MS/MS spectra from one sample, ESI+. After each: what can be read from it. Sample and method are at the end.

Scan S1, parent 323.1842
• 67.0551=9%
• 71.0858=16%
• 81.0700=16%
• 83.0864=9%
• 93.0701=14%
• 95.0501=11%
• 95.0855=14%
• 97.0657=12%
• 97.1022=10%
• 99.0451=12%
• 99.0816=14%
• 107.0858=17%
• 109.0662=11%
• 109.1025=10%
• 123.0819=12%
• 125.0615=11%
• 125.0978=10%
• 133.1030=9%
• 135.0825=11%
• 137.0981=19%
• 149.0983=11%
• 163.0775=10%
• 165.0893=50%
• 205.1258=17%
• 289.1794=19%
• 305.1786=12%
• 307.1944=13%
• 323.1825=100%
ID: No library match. Formula: undetermined. By mass alone: 109.1025 C8H13+, 107.0858 C8H11+, 99.0816 C6H11O+, 99.0451 C5H7O2+, 97.1022 C7H13+, 97.0657 C6H9O+, 95.0855 C7H11+, 95.0501 C6H7O+, 93.0701 C7H9+, 83.0864 C6H11+, 81.0700 C6H9+, 71.0858 C5H11+, 67.0551 C5H7+. It comes off at 4.3 min.

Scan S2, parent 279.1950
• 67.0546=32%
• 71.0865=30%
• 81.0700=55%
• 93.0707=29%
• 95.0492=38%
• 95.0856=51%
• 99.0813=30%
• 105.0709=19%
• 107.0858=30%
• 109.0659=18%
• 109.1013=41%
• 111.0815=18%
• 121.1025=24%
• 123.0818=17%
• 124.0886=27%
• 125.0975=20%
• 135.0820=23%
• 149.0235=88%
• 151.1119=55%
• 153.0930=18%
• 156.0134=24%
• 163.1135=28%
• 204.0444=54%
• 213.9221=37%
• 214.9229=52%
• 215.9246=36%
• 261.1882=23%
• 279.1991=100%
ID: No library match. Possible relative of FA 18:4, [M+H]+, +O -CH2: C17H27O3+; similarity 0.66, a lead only. Candidate ion formulas, none certain: C17H27O3+ (score 0.89, explains 66%). Assuming C17H27O3+: peaks explained: 151.1119 C10H15O+, 121.1025 C9H13+, 111.0815 C7H11O+, 109.1013 C8H13+, 109.0659 C7H9O+, 107.0858 C8H11+, 105.0709 C8H9+, 99.0813 C6H11O+, 95.0856 C7H11+, 95.0492 C6H7O+, 93.0707 C7H9+, 81.0700 C6H9+, 71.0865 C5H11+, 67.0546 C5H7+. It comes off at 4.3 min.

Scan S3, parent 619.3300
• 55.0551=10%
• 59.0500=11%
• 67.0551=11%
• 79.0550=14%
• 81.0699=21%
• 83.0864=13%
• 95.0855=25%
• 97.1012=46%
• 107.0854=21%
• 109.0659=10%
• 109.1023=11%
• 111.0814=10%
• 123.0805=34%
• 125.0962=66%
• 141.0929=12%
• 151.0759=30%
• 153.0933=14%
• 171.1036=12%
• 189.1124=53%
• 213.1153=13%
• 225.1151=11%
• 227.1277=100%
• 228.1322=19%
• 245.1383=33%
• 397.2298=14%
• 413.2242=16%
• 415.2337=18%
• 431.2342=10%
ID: Likely formula C30H50O13 ([M+H]+, ion C30H51O13+). This scan alone may not settle the call. It comes off at 4.3 min.
Annotated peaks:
  415.2337: C21H35O8+
  245.1383: C12H21O5+
  227.1277: C12H19O4+
  189.1124: C9H17O4+
  151.0759: C9H11O2+
  111.0814: C7H11O+
  109.1023: C8H13+
  109.0659: C7H9O+
  107.0854: C8H11+
  97.1012: C7H13+
  95.0855: C7H11+
  83.0864: C6H11+
  81.0699: C6H9+
  79.0550: C6H7+
  67.0551: C5H7+
  59.0500: C3H7O+
  55.0551: C4H7+

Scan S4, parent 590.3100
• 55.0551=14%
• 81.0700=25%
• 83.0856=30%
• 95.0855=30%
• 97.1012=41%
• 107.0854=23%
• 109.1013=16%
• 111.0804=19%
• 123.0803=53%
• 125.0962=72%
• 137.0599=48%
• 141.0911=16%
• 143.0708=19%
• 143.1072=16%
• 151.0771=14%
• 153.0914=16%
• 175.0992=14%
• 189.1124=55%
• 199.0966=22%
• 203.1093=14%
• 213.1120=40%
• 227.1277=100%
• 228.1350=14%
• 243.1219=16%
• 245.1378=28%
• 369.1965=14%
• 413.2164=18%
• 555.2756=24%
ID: Tentative composition C28H49NO10P+. This scan alone may not settle the call. It comes off at 4.3 min.
Annotated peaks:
  555.2756: C28H44O9P+
  245.1378: C12H21O5+
  243.1219: C12H19O5+
  228.1350: C8H23NO4P+
  227.1277: C12H19O4+
  213.1120: C11H17O4+
  199.0966: C10H15O4+
  189.1124: C9H17O4+
  153.0914: C9H13O2+
  143.1072: C8H15O2+
  143.0708: C7H11O3+
  141.0911: C8H13O2+
  137.0599: C8H9O2+
  111.0804: C7H11O+
  109.1013: C8H13+
  107.0854: C8H11+
  97.1012: C7H13+
  95.0855: C7H11+
  83.0856: C6H11+
  81.0700: C6H9+
  55.0551: C4H7+

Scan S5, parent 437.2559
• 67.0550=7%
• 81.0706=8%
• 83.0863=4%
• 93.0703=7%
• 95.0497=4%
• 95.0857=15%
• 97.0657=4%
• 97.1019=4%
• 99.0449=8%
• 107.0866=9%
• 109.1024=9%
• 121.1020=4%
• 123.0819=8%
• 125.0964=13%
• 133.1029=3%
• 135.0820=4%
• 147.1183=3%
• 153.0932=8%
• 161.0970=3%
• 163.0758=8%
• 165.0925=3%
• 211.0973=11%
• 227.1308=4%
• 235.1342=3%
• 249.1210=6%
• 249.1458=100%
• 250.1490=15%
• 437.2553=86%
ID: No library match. Formula: undetermined. By mass alone: 109.1024 C8H13+, 107.0866 C8H11+, 99.0449 C5H7O2+, 95.0857 C7H11+, 93.0703 C7H9+, 81.0706 C6H9+, 67.0550 C5H7+. It comes off at 4.3 min.

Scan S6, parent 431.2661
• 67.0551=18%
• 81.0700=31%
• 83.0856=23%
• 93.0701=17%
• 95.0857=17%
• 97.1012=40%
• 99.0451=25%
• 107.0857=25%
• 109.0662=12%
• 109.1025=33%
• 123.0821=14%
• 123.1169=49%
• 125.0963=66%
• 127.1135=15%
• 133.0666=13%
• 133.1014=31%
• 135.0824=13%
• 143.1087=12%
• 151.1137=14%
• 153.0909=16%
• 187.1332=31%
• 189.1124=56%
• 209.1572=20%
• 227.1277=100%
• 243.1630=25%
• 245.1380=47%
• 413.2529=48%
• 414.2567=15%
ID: Tentative composition C22H39O8+. It comes off at 4.3 min.
Annotated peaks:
  413.2529: C22H37O7+
  245.1380: C12H21O5+
  227.1277: C12H19O4+
  189.1124: C9H17O4+
  187.1332: C10H19O3+
  153.0909: C9H13O2+
  133.1014: C10H13+
  123.1169: C9H15+
  109.1025: C8H13+
  107.0857: C8H11+
  99.0451: C5H7O2+
  97.1012: C7H13+
  95.0857: C7H11+
  93.0701: C7H9+
  83.0856: C6H11+
  81.0700: C6H9+
  67.0551: C5H7+

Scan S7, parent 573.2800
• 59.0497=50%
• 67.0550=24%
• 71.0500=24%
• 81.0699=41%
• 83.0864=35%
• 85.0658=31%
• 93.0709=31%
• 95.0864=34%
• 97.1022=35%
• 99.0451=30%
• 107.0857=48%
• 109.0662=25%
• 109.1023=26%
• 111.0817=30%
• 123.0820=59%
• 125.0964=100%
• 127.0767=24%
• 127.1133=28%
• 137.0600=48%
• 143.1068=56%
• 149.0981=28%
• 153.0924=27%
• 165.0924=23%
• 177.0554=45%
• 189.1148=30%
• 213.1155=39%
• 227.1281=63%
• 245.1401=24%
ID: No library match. Formula: undetermined. By mass alone: 111.0817 C7H11O+, 109.1023 C8H13+, 107.0857 C8H11+, 99.0451 C5H7O2+, 97.1022 C7H13+, 95.0864 C7H11+, 93.0709 C7H9+, 85.0658 C5H9O+, 83.0864 C6H11+, 81.0699 C6H9+, 71.0500 C4H7O+, 67.0550 C5H7+, 59.0497 C3H7O+. It comes off at 4.4 min.

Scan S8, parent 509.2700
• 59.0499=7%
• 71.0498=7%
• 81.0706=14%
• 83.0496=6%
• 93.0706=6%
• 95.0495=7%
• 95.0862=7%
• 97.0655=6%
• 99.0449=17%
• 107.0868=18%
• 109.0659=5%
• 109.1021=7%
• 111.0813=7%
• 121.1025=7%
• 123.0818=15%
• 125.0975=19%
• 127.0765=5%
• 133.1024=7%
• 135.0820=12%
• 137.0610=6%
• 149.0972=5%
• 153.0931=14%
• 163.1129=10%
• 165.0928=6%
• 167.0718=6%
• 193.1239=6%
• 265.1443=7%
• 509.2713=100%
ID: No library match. Formula: undetermined. By mass alone: 163.1129 C11H15O+, 149.0972 C10H13O+, 133.1024 C10H13+, 127.0765 C7H11O2+, 121.1025 C9H13+, 111.0813 C7H11O+, 109.1021 C8H13+, 109.0659 C7H9O+, 107.0868 C8H11+, 99.0449 C5H7O2+, 97.0655 C6H9O+, 95.0862 C7H11+, 93.0706 C7H9+, 81.0706 C6H9+, 71.0498 C4H7O+, 59.0499 C3H7O+. It comes off at 4.4 min.

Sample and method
Sample origin: Homo sapiens
Mass spectrometer: Q Exactive
Preparation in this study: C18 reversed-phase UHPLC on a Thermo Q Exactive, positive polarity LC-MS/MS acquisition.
Material: feces
Method: C18 RP-UHPLC, positive mode, Q Exactive
Title: ONR HumanStudy
